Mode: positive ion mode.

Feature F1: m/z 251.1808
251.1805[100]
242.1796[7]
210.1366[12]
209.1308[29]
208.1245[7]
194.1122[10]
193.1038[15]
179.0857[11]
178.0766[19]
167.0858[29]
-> Best ion formula, uncertain: C19H23+. May be an in-source fragment. Retention 4.3 min.

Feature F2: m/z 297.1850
297.1841[100] = C20H25O2+ precursor
278.2171[10]
277.2151[14]
252.1919[8]
251.1818[54] = C19H23+ (loss of CH2O2)
211.1509[14]
209.1335[34] = C16H17+ (loss of C4H8O2)
208.1254[9]
194.1125[7]
181.1013[9] = C14H13+ (loss of C6H12O2)
-> Ion C20H25O2+, likely [M+H]+ of C20H24O2; structure open. Confidence 0.71. Retention 4.4 min.
Candidates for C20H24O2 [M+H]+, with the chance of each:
- CC(C)c1ccc2c(c1)CCC1C3=C(CCC21C)C(=O)OC3: 14%
- not listed: 86%

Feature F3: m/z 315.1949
298.1881[24]
297.1864[95] = C20H25O2+ (loss of H2O)
252.1837[19]
251.1794[73] = C19H23+ (loss of CH2O2 + H2O)
241.1266[7]
210.1340[16]
209.1312[100] = C16H17+ (loss of C4H10O3)
197.1329[8] = C15H17+ (loss of C5H10O3)
181.1000[9] = C14H13+ (loss of C6H14O3)
167.0881[16]
-> Ion C20H27O3+, likely [M+H]+ of C20H26O3; structure open. Confidence 0.82. Retention 4.4 min.

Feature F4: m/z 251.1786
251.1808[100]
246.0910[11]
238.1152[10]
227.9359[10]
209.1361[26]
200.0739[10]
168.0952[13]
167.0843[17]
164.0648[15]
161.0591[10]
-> Best ion formula, uncertain: C19H23+. May be an in-source fragment. Retention 4.4 min.

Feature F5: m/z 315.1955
315.1920[13]
299.1952[8]
298.1877[22]
297.1850[100] = C20H25O2+ (loss of H2O)
251.1809[86] = C19H23+ (loss of CH2O2 + H2O)
237.1245[8]
209.1338[54] = C16H17+ (loss of C4H10O3)
179.0873[14]
168.0857[11]
167.0877[9]
-> Composition C20H27O3+; not identified further. This scan alone may not settle the call. Confidence 0.98. Retention 4.4 min.
Candidates, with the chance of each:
- CC(C)(O)c1ccc2c(c1)C(O)CC1C(C)(C(=O)O)CCCC21C as [M+H-H2O]+: 18%
- 15-Hydroxy-6-en-dehydroabietic acid, CC(C)(O)c1ccc2c(c1)C=CC1C(C)(C(=O)O)CCCC21C as [M+H]+: 4%
- not listed: 78%

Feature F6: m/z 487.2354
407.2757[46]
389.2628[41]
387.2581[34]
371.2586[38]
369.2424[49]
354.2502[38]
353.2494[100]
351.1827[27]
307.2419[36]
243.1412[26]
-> Best ion formula, uncertain: C24H39O8S+. Retention 4.4 min.

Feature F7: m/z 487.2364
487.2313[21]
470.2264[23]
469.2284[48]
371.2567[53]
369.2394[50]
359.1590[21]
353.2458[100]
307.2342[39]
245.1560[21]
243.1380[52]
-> Candidate ion formulas, none certain: C25H35N4O4S+ (score 0.15, explains 83%). Mass differences fit H2O to 469.2284. Retention 4.4 min.

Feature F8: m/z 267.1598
249.1452[15]
231.1380[21] = C15H19O2+ (loss of 2 H2O)
211.0976[6] = C11H15O4+ (loss of C4H8)
204.1456[14]
203.1432[100] = C14H19O+ (loss of CH2O2 + H2O)
193.0867[17] = C11H13O3+ (loss of C4H10O)
180.1147[19]
173.0955[6] = C12H13O+ (loss of C3H10O3)
165.0932[15]
163.1112[8] = C11H15O+ (loss of C4H8O3)
-> Ion C15H23O4+, likely [M+H]+ of C15H22O4; structure open. Confidence 0.90. Retention 4.4 min.

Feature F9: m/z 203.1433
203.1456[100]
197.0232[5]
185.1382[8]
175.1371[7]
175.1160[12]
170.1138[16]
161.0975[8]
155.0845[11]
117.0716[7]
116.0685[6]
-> Mass differences fit C3H6 to 161.0975. Retention 4.4 min.

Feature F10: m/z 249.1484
231.1413[21]
204.1465[12]
203.1433[100] = C14H19O+ (loss of CH2O2)
193.0509[4]
182.0529[7]
175.1128[7] = C12H15O+ (loss of C3H6O2)
163.1135[4]
-> Ion C15H21O3+, likely [M+H]+ of C15H20O3; structure open. This scan alone may not settle the call. Confidence 0.75. Retention 4.5 min.

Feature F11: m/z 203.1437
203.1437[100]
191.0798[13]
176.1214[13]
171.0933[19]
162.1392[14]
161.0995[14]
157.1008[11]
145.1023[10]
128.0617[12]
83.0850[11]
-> Best ion formula, uncertain: C14H19O+. This scan alone may not settle the call. Retention 4.5 min.

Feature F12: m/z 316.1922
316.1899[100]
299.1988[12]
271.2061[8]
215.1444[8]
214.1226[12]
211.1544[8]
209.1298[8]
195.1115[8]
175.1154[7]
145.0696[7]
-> Best ion formula, uncertain: C19H26NO3+. This scan alone may not settle the call. Retention 4.5 min.

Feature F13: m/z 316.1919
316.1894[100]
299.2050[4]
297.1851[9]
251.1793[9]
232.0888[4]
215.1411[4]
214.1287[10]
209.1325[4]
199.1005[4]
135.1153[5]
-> Best ion formula, uncertain: C19H26NO3+. This scan alone may not settle the call. Retention 4.5 min.

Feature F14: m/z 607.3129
607.3210[21] = C33H43N4O7+ precursor
568.2213[5]
482.2371[9] = C31H32NO4+ (loss of C2H11N3O3)
447.2323[5]
304.1698[15] = C21H22NO+
303.1713[68] = C17H23N2O3+
287.1387[9] = C16H19N2O3+
181.1058[7]
180.1025[100] = C10H14NO2+
164.0734[12]
-> Ion C33H43N4O7+, likely [M+H]+ of C33H42N4O7; structure open. Likely class: Tetrapyrroles and derivatives. Confidence 0.85. Retention 4.5 min.

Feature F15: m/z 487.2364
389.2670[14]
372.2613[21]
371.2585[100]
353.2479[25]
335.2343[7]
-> Best ion formula, uncertain: C24H39O8S+. This scan alone may not settle the call. Retention 4.5 min.

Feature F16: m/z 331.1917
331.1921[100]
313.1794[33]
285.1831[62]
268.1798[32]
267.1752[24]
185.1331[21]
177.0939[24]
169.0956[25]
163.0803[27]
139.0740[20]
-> Ion C20H27O4+, likely [M+H]+ of C20H26O4; structure open. Much of the strong signal is not assigned to this ion. Retention 4.6 min.

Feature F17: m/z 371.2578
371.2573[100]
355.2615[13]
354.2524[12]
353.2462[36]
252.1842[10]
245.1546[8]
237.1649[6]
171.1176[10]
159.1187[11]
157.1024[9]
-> Composition C24H35O3+; not identified further. Retention 4.6 min.

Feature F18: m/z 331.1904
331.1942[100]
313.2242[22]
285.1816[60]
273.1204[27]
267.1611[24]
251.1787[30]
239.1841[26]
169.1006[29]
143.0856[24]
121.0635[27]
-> Ion C20H27O4+, likely [M+H]+ of C20H26O4; structure open. Retention 4.6 min.

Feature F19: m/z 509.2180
431.2764[7]
429.2578[11]
414.2706[17]
413.2661[100] = C24H38NaO4+ (loss of O4S)
413.2094[4] = C23H34NaO3S+ (loss of CH4O5)
412.2514[6]
411.2513[24] = C24H36NaO4+ (loss of H2O4S)
373.2726[6] = C22H38NaO3+ (loss of C2O5S)
356.2672[8]
355.2634[14] = C22H36NaO2+ (loss of C2H2O6S)
-> Best ion formula, uncertain: C24H38NaO8S+. Confidence 0.64. Retention 4.6 min.
Candidates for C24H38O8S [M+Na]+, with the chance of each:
- CC(CCC(=O)O)C1CCC2C3C(OS(=O)(=O)O)CC4CC(=O)CCC4(C)C3CC(O)C12C: 35%
- not listed: 65%

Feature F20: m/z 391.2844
391.2845[37] = C24H39O4+ precursor
374.2770[11]
373.2758[37] = C24H37O3+ (loss of H2O)
371.2600[9]
356.2667[20]
355.2628[100] = C24H35O2+ (loss of 2 H2O)
337.2505[15] = C24H33O+ (loss of 3 H2O)
309.2567[15] = C23H33+ (loss of CH6O4)
213.1641[10] = C16H21+ (loss of C8H18O4)
147.1151[10]
-> Likely 12-Ketolithocholic acid, CC(CCC(=O)O)C1CCC2C3CCC4CC(O)CCC4(C)C3CC(=O)C12C or a close isomer (C24H38O4, [M+H]+). Confidence 0.81. Retention 4.6 min.
Candidates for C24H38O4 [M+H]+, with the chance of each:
- 12-Ketolithocholic acid, CC(CCC(=O)O)C1CCC2C3CCC4CC(O)CCC4(C)C3CC(=O)C12C: 29%
- CC(CCC(=O)O)C1CCC2C3CCC4CCCCC4(C)C3C(=O)C(O)C12C: 7%
- 3beta-Hydroxy-11-oxo-5beta-cholan-24-oic Acid, CC(CCC(=O)O)C1CCC2C3CCC4CC(O)CCC4(C)C3C(=O)CC12C: 4%
- 3a,7k-chenodeoxy-cholic-acid, CC(CCC(=O)O)C1CCC2C3C(=O)CC4CC(O)CCC4(C)C3CCC12C: 4%
- 7beta-Hydroxy-12-oxo-5beta-cholan-24-oic Acid, CC(CCC(=O)O)C1CCC2C3C(O)CC4CCCCC4(C)C3CC(=O)C12C: 4%
- not listed: 52%

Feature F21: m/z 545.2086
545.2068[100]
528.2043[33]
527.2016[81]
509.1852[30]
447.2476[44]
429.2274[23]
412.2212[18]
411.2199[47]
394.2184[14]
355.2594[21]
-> Candidate ion formulas, none certain: C26H38KN2O6S+ (score 0.13, explains 85%). Mass differences fit H2O to 527.2016. Retention 4.7 min.

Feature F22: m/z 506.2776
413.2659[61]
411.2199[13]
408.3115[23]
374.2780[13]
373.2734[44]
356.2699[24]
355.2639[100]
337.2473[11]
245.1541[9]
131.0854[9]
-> Composition C24H44NO8S+; not identified further. This scan alone may not settle the call. Retention 4.7 min.

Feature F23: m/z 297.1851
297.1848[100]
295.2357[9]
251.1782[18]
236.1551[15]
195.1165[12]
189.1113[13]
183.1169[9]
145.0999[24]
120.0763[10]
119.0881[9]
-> Composition C20H25O2+; not identified further. Retention 4.8 min.

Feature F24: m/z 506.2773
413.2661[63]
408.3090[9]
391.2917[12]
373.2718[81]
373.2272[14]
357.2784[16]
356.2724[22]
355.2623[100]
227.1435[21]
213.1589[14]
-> Ion C24H44NO8S+, likely [M+NH4]+ of C24H40O8S; structure open. Much of the strong signal is not assigned to this ion. Retention 4.8 min.

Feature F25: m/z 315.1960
315.1947[100] = C20H27O3+ precursor
298.1842[8]
297.1828[14]
270.1944[22]
269.1909[100] = C19H25O+ (loss of CH2O2)
252.1820[13]
251.1800[25] = C19H23+ (loss of CH2O2 + H2O)
223.1483[7] = C17H19+ (loss of C3H8O3)
195.1184[17] = C15H15+ (loss of C5H12O3)
181.1034[8]
-> Ion C20H27O3+, likely [M+H]+ of C20H26O3; structure open. Likely class: Prenol lipids. Confidence 0.83. Retention 4.8 min.

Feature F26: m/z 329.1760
329.1736[47] = C20H25O4+ precursor
284.1716[22]
283.1707[100] = C19H23O2+ (loss of CH2O2)
269.1562[11] = C18H21O2+ (loss of C2H4O2)
237.1640[55] = C18H21+ (loss of C2H4O4)
227.1094[13]
203.1102[15]
196.1294[16]
195.1164[15] = C15H15+ (loss of C5H10O4)
157.1042[11]
-> Ion C20H25O4+, likely [M+H]+ of C20H24O4; structure open. This scan alone may not settle the call. Confidence 0.77. Retention 4.8 min.

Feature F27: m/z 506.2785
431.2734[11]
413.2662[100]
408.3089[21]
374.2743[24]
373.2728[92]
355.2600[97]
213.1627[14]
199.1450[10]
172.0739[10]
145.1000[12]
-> Composition C24H44NO8S+; not identified further. This scan alone may not settle the call. Much of the strong signal is not assigned to this ion. Retention 4.8 min.

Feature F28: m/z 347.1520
347.1534[23] = C16H27O6S+ precursor
329.1410[16] = C16H25O5S+ (loss of H2O)
302.1507[26]
301.1473[75] = C15H25O4S+ (loss of CH2O2)
255.1751[13]
246.0877[13]
245.0862[74] = C11H17O4S+ (loss of C5H10O2)
175.1477[17] = C13H19+ (loss of C3H8O6S)
166.0963[16]
165.0911[100] = C10H13O2+ (loss of C6H14O4S)
-> Ion C16H27O6S+, likely [M+H]+ of C16H26O6S; structure open. This scan alone may not settle the call. Confidence 0.77. Retention 4.8 min.

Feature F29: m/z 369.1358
369.1341[100] = C16H26NaO6S+ precursor
367.1461[9]
355.2647[43]
313.0732[7] = C12H18NaO6S+ (loss of C4H8)
229.1595[9]
213.1652[12]
199.1468[7]
161.1328[7] = C12H17+
159.1163[11] = C12H15+
131.0867[11] = C10H11+
-> Best ion formula, uncertain: C16H26NaO6S+. Another ion of the same compound would help confirm this. Confidence 0.66. Retention 4.8 min.

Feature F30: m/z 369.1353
369.1340[100] = C16H26NaO6S+ precursor
367.1548[15]
355.2650[32]
313.0760[12]
247.1731[12]
213.1624[12]
211.1474[12]
145.1024[19] = C11H13+
135.1163[16] = C10H15+
95.0843[12]
-> Ion C16H26NaO6S+, likely [M+Na]+ of C16H26O6S; structure open. Another ion of the same compound would help confirm this. Confidence 0.72. Retention 4.9 min.

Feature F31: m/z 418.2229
418.2216[100] = C23H32NO6+ precursor
416.2119[6]
372.2126[9]
286.1870[26]
285.1848[92] = C19H25O2+ (loss of C4H7NO4)
239.1825[9]
195.1421[5]
133.1013[15] = C10H13+
131.0853[10] = C10H11+
106.0492[11] = C3H8NO3+
-> Best ion formula, uncertain: C23H32NO6+. Confidence 0.61. Retention 4.9 min.

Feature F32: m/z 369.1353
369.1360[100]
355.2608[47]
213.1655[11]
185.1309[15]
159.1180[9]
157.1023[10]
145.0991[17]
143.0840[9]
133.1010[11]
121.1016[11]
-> Best ion formula, uncertain: C16H26NaO6S+. Another ion of the same compound would help confirm this. Retention 4.9 min.

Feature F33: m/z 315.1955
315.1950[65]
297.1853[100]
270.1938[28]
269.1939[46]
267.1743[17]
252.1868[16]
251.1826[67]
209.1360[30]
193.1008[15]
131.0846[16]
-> Composition C20H27O3+; not identified further. Retention 4.9 min.

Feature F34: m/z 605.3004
605.3000[27] = C33H41N4O7+ precursor
481.2095[11]
480.2124[9] = C26H30N3O6+ (loss of C7H11NO)
304.1721[12]
303.1691[83]
303.1413[34]
291.1745[8] = C21H23O+
285.1229[16] = C16H17N2O3+
180.1018[100] = C10H14NO2+
166.0883[17]
-> Best ion formula, uncertain: C33H41N4O7+. This scan alone may not settle the call. Confidence 0.71. Retention 4.9 min.

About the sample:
Species: Mus musculus
Mass spectrometer: maXis
Preparation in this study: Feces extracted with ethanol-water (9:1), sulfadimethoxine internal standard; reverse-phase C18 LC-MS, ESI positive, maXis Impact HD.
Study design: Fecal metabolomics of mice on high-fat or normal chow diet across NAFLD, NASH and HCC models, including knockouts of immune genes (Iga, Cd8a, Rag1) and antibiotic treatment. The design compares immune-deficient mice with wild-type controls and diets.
Run details: method: reverse phase C18, ESI positive, maXis Impact HD; time: 5 months; health: FVB NASH driven HCC, CD8ko; strain: FVB; treatment: high-fat diet; extract: ethanol-water (9:1); antibiotics: none; genotype: Cd8a knockout; material: feces
Study: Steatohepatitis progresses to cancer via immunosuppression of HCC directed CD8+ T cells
